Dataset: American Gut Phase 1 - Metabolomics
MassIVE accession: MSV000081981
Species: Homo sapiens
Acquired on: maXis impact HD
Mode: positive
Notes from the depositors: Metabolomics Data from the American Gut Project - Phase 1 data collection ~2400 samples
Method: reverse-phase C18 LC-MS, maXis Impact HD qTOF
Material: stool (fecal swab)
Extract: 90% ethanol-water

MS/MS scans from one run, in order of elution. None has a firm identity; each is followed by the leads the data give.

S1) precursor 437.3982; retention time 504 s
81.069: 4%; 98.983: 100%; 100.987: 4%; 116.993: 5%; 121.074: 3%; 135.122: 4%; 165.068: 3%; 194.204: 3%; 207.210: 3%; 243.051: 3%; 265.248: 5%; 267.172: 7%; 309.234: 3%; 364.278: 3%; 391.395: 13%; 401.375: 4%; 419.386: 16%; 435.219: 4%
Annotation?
Best ion formula, uncertain: C28H53O3+. Some main peaks are unassigned, so the spectrum may be mixed.

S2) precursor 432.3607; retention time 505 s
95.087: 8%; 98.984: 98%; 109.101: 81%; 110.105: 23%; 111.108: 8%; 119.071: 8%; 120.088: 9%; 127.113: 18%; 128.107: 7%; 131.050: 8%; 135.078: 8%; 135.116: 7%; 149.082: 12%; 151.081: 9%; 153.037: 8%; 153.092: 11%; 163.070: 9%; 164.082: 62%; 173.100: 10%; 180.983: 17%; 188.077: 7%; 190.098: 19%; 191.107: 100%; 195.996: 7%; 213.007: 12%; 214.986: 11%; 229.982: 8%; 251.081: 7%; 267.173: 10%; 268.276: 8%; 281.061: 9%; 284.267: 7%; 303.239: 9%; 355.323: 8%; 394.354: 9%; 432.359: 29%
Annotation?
Low-mass fragments fit 153.092 C9H13O2+, 135.116 C10H15+, 119.071 C5H11O3+, 109.101 C8H13+.

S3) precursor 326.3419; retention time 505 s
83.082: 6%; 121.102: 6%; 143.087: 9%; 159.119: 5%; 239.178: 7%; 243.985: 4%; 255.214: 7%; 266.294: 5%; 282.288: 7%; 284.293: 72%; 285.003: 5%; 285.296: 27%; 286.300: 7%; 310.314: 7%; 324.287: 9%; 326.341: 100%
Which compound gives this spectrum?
Ion formula C21H44NO+; adduct and structure open. A better scan would help confirm this.

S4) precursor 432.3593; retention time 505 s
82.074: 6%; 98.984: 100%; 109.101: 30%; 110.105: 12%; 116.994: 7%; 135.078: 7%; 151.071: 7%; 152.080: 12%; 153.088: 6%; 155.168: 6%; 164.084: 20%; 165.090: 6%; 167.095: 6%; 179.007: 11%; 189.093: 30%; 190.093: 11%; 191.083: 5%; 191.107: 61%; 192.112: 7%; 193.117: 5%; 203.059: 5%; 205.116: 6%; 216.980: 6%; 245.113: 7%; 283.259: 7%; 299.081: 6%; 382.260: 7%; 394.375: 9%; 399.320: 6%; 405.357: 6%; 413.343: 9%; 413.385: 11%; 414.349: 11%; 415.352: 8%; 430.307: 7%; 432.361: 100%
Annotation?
Precursor loses H2O to 414.349. Low-mass fragments fit 109.101 C8H13+.

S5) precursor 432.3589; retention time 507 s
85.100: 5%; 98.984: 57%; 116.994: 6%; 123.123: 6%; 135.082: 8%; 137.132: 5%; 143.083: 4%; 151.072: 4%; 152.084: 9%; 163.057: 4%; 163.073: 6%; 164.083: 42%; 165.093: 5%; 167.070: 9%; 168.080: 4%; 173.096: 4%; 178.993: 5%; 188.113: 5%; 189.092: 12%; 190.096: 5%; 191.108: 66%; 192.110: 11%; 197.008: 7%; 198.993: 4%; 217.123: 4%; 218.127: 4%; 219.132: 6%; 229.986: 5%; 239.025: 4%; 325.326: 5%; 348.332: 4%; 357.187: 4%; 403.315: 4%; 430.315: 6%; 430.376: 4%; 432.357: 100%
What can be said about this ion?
Low-mass fragments fit 137.132 C10H17+, 85.100 C6H13+.

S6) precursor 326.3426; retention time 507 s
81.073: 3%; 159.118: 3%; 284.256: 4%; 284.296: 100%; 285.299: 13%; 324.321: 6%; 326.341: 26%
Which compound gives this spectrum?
Ion formula C21H44NO+; adduct and structure open. A better scan would help confirm this. Confidence 0.96.
Ranked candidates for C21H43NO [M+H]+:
13% N-propyloctadecanamide, CCCCCCCCCCCCCCCCCC(=O)NCCC
87% not listed
Annotated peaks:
m/z 326.341 C21H44NO+ precursor
m/z 284.296 C18H38NO+ (loss of C3H6)

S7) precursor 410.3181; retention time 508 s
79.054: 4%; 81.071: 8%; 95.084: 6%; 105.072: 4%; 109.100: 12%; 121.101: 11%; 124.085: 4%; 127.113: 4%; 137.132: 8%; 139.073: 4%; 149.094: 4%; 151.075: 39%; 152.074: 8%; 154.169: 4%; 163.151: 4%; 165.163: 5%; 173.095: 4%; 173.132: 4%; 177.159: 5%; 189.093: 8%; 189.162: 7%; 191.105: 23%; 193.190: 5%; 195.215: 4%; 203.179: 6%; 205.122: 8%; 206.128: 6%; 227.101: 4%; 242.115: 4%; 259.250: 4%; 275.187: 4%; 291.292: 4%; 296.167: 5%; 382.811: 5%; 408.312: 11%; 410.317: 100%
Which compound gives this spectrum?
Low-mass fragments fit 173.132 C13H17+, 165.163 C12H21+, 137.132 C10H17+, 127.113 C8H15O+, 121.101 C9H13+, 79.054 C6H7+.

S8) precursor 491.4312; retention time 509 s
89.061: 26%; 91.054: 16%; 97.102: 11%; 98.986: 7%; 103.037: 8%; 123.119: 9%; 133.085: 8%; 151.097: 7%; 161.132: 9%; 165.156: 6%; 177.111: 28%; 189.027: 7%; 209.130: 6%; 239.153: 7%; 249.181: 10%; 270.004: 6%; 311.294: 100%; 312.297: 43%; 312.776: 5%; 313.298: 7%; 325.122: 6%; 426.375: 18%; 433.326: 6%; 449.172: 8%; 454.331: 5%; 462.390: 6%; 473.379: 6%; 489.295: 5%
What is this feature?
Best ion formula, uncertain: C28H59O6+. A better scan would help confirm this. Some main peaks are unassigned, so the spectrum may be mixed.

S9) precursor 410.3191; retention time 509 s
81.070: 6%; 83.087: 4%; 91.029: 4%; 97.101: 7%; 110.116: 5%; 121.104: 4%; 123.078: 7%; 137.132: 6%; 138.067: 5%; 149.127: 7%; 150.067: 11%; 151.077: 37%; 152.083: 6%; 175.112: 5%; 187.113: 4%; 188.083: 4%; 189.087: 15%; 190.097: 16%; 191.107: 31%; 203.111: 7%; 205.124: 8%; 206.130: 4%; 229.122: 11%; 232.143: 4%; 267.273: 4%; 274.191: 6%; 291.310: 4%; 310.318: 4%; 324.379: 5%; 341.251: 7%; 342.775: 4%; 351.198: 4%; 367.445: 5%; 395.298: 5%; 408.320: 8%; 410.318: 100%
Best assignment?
Low-mass fragments fit 137.132 C10H17+, 97.101 C7H13+, 91.029 C5H3N2+, 81.070 C6H9+.

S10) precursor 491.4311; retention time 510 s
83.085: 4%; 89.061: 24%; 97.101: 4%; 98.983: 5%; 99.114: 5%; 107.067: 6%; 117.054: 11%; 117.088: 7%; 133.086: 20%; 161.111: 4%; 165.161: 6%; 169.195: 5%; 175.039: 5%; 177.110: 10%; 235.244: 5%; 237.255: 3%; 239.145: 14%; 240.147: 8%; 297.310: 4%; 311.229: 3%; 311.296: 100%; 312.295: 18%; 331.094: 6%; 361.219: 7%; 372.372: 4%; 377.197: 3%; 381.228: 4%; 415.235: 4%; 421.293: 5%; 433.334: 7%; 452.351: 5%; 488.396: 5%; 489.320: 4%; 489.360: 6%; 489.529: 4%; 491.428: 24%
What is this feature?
Ion formula C28H59O6+; adduct and structure open. A better scan would help confirm this. Some main peaks are unassigned, so the spectrum may be mixed.

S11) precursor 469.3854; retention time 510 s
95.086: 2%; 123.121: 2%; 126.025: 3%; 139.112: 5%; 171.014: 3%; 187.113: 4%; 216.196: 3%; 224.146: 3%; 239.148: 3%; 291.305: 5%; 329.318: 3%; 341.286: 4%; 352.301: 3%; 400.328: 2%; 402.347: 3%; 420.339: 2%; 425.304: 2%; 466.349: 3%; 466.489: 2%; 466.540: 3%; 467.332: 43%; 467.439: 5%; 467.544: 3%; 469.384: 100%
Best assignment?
Best ion formula, uncertain: C26H54NaO5+. Another ion of the same compound would help confirm this.

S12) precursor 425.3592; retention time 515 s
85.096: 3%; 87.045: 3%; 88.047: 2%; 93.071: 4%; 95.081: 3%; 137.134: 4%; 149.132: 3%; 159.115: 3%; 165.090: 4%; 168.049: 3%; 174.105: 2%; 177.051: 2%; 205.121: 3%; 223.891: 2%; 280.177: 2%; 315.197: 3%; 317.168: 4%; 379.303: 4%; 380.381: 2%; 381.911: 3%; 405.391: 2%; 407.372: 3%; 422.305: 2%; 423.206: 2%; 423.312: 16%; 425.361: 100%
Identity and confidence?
Best ion formula, uncertain: C24H50NaO4+. Another ion of the same compound would help confirm this.

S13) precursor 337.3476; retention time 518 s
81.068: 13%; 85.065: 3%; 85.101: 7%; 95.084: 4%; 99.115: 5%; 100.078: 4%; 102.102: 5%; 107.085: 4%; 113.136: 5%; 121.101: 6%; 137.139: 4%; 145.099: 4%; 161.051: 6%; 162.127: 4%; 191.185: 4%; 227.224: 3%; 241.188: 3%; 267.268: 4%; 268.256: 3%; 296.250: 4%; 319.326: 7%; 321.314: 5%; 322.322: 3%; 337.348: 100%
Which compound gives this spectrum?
Best ion formula, uncertain: C23H45O+. A better scan would help confirm this.

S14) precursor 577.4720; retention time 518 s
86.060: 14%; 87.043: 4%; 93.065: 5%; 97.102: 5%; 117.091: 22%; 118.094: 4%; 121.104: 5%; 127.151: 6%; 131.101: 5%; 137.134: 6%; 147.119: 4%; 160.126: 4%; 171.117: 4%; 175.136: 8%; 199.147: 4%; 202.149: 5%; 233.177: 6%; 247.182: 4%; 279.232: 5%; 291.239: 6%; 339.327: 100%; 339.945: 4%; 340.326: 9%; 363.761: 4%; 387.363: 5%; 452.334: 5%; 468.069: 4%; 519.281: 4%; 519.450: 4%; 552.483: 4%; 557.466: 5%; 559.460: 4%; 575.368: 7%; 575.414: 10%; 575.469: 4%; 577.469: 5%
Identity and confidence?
Low-mass fragments fit 117.091 C6H13O2+, 86.060 C4H8NO+.

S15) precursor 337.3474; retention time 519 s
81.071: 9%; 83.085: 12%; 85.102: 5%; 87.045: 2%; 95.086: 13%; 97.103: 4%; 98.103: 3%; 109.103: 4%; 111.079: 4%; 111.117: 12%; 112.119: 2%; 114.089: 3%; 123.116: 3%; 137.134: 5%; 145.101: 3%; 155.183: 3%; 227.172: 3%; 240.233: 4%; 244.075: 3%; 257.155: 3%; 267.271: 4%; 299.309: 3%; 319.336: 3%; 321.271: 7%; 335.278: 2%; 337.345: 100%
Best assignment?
Best ion formula, uncertain: C23H45O+. A better scan would help confirm this.
